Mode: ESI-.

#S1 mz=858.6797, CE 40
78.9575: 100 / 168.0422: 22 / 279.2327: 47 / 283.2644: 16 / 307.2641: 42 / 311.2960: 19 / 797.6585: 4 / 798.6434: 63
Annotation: The ion is C48H94N2O8P-. The selected precursor is its M+1 isotope peak. The spectrum may be mixed. tR 789 s.

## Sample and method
Species: Mus musculus
MS platform: Thermo Q Exactive Plus Orbitrap
Sample: method: negative ion mode, reversed phase C18; treatment: transverse aortic constriction; genotype: Fgf21 floxed control (wild type); material: heart; time: 2 weeks post-surgery; sample source: Heart
Project: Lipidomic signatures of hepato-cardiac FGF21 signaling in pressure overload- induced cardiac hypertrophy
